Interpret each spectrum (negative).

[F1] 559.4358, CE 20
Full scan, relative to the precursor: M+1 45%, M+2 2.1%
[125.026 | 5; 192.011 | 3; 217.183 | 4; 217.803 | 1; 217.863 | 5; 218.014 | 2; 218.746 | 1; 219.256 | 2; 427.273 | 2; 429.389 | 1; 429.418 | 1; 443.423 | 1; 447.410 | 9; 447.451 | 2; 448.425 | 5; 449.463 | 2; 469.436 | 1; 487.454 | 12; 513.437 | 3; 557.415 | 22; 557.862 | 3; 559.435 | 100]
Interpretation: Ion formula probably C35H59O5-. A better scan would help confirm this. It comes off at 412 s.

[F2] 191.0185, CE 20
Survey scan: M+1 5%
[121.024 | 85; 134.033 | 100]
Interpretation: Ion formula probably C6H7O7-. Another ion of the same compound would help confirm this. Much of the strong signal is not assigned to this ion. It comes off at 21 s.

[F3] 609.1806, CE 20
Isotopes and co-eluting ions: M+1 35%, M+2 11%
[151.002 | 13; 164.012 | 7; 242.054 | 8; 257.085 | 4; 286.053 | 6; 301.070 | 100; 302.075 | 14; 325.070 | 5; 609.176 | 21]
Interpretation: Tentatively Hesperidin, COc1ccc(C2CC(=O)c3c(O)cc(OC4OC(COC5OC(C)C(O)C(O)C5O)C(O)C(O)C4O)cc3O2)cc1O or a related isomer (C28H34O15, [M-H]-). (p = 0.58). It comes off at 15 s.
Structure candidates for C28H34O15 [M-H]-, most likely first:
  0.29 Hesperidin, COc1ccc(C2CC(=O)c3c(O)cc(OC4OC(COC5OC(C)C(O)C(O)C5O)C(O)C(O)C4O)cc3O2)cc1O
  0.29 Neohesperidin, COc1ccc(C2CC(=O)c3c(O)cc(OC4OC(CO)C(O)C(O)C4OC4OC(C)C(O)C(O)C4O)cc3O2)cc1O
  0.42 other
Peaks:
  257.085 C15H13O4-
  301.070 C16H13O6-

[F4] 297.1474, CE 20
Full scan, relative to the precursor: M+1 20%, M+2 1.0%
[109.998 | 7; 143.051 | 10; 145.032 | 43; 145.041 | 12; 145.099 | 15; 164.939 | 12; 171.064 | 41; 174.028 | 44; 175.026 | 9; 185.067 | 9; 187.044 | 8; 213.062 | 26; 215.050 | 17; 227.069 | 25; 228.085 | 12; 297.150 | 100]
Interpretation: Ion formula C19H21O3-; adduct and structure open. A better scan would help confirm this. Much of the strong signal is not assigned to this ion. It comes off at 64 s.

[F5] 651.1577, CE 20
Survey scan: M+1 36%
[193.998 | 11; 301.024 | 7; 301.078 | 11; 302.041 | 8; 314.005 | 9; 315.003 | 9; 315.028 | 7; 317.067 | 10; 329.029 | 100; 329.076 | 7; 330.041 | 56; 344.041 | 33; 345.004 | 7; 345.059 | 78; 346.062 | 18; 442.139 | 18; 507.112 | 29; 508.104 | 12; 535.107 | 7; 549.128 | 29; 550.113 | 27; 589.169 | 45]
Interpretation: Ion formula probably C29H31O17-. (p = 0.87). It comes off at 16 s.
Peaks:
  301.078 C9H17O11-
  317.067 C16H13O7-
  329.029 C16H9O8-
  329.076 C10H17O12-
  507.112 C23H23O13- loss of C6H8O4
  535.107 C24H23O14- loss of C5H8O3
  549.128 C25H25O14- loss of C4H6O3

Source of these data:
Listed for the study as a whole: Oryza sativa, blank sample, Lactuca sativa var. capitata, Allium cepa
Mass spectrometer: Waters Xevo G2 Q-Tof
Run details: tissue: pericarp; organism: Citrus sphaerocarpa; biomaterial provider: Hoshi University
Title: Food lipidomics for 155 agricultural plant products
